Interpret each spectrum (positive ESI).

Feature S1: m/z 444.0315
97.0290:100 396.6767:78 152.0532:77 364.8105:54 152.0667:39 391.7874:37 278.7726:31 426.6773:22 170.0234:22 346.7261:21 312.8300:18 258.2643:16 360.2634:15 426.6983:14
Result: Likely formula C10H15N5O11P2 ([M+H]+, ion C10H16N5O11P2+). Some main peaks are unassigned, so the spectrum may be mixed. Eluted at 5.2 min.

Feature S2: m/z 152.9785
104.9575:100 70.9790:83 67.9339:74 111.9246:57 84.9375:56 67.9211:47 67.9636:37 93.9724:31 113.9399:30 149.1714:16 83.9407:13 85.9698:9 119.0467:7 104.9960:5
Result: Likely inorganic or metal-containing ion. Confidence 0.65. Eluted at 4.4 min.

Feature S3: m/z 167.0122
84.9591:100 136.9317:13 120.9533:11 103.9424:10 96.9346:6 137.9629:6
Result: Likely inorganic or metal-containing ion. Confidence 0.65. Eluted at 5.4 min.

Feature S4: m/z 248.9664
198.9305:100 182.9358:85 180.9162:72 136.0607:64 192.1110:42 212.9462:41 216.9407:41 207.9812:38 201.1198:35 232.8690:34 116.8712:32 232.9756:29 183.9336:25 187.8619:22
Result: Likely inorganic or metal-containing ion. Confidence 0.65. Eluted at 3.7 min.

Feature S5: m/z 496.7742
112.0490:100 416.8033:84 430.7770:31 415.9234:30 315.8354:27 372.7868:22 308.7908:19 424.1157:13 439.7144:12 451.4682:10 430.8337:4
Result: Likely inorganic or metal-containing ion. Confidence 0.65. Eluted at 5.7 min.

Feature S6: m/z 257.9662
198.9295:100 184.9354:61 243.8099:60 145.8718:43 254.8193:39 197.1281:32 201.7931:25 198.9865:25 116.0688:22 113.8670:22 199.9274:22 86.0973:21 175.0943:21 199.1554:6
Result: Likely inorganic or metal-containing ion. Confidence 0.65. Eluted at 4.5 min.

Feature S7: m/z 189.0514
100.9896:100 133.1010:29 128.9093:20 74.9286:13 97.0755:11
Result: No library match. No confident formula. Eluted at 2.6 min.

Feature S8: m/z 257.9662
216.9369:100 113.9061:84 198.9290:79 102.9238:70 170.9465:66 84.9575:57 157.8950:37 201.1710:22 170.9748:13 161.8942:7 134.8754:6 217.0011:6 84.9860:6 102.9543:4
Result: Likely inorganic or metal-containing ion. Confidence 0.65. Eluted at 5.7 min.

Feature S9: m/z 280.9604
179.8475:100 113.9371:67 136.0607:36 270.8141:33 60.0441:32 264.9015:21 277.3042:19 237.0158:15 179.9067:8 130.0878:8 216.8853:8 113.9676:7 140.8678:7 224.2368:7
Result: Likely inorganic or metal-containing ion. Confidence 0.65. Eluted at 3.7 min.

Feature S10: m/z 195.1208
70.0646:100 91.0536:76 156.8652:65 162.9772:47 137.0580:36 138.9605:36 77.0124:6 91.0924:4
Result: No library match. No confident formula. Eluted at 5.2 min.

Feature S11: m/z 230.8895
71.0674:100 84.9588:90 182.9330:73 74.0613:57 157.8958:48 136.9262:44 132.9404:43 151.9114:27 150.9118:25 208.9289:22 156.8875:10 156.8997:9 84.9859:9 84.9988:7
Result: Likely inorganic or metal-containing ion. Confidence 0.65. Eluted at 5.0 min.

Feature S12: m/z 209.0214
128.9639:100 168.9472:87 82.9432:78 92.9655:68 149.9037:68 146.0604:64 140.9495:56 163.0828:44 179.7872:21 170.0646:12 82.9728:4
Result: Likely inorganic or metal-containing ion. Confidence 0.65. Eluted at 3.4 min.

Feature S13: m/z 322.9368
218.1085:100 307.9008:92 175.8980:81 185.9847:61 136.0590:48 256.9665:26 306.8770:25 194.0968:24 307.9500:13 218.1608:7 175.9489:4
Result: Likely inorganic or metal-containing ion. Confidence 0.65. Eluted at 4.7 min.

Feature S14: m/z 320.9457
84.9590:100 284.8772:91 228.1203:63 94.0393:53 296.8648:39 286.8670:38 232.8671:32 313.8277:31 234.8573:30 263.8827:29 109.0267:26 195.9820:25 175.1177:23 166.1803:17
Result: Likely inorganic or metal-containing ion. Confidence 0.65. Eluted at 5.9 min.

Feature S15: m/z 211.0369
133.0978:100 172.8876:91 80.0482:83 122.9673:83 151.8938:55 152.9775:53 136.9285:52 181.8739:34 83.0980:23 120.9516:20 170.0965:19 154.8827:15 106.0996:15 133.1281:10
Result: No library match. No confident formula. Eluted at 4.4 min.

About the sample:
Source: Homo sapiens
MS platform: 6540 Q-TOF LC/MS
Time: 16 h
Treatment: anti-CD3/CD28 antibodies
Material: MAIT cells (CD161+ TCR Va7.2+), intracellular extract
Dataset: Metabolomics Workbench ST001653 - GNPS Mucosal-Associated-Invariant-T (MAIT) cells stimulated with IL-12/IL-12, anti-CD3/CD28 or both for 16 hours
